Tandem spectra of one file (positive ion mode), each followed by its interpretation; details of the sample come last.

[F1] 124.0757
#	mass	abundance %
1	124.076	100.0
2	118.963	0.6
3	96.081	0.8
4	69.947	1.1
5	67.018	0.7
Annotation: Ion C7H10NO+, likely [M+H]+ of C7H9NO; structure open.

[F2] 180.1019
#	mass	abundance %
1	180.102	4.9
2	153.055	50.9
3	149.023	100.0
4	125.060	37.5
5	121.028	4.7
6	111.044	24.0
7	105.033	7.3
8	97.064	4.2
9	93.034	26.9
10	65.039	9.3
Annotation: Tentative composition C10H14NO2+. Much of the strong signal is not assigned to this ion.

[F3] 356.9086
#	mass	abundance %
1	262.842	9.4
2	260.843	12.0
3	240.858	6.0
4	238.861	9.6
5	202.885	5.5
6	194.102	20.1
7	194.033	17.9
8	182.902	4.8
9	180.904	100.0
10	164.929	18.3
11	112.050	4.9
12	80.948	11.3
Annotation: Likely inorganic or metal-containing ion.

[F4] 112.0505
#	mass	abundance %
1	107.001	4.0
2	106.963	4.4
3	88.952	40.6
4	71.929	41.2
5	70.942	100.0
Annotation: Tentative composition C4H6N3O+. This spectrum alone may not be enough to confirm it. Much of the strong signal is not assigned to this ion.

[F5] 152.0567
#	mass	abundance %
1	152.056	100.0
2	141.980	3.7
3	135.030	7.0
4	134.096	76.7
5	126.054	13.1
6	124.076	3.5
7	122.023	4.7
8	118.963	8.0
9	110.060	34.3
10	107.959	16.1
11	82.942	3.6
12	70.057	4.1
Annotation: Tentative composition C5H6N5O+.

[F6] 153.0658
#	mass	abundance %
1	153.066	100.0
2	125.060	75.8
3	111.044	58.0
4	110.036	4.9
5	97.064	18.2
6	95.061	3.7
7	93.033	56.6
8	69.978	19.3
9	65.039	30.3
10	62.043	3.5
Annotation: Composition C7H9N2O2+; not identified further.
Peaks: 153.066: C7H9N2O2+ (precursor); 111.044: C6H7O2+; 97.064: C6H9O+; 95.061: C5H7N2+; 93.033: C6H5O+; 65.039: C5H5+

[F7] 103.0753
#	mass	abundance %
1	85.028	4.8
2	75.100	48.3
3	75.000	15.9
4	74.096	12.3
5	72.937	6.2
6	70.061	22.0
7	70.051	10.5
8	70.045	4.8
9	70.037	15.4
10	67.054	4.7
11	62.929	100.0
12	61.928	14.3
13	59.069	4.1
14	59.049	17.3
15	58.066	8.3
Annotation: Ion C5H11O2+, likely [M+H]+ of C5H10O2; structure open. Much of the strong signal is not assigned to this ion.

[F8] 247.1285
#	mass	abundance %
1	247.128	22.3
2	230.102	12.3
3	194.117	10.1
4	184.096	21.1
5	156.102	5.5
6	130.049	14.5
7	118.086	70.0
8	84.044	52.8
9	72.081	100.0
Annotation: [M+H]+ of C10H18N2O5, probably gamma-glutamylvaline, CC(C)C(NC(=O)CCC(N)C(=O)O)C(=O)O. Likely class: Carboxylic acids and derivatives.
Ranked candidates for C10H18N2O5 [M+H]+: gamma-glutamylvaline, CC(C)C(NC(=O)CCC(N)C(=O)O)C(=O)O: 71%; 2-amino-5-[[(1S)-1-carboxybutyl]amino]-5-oxopentanoic acid, CCCC(NC(=O)CCC(N)C(=O)O)C(=O)O: 4%; not listed: 25%
Peaks: 247.128: C10H19N2O5+ (precursor); 230.102: C10H16NO5+; 184.096: C9H14NO3+; 156.102: C8H14NO2+; 130.049: C5H8NO3+; 118.086: C5H12NO2+; 84.044: C4H6NO+; 72.081: C4H10N+ valine immonium
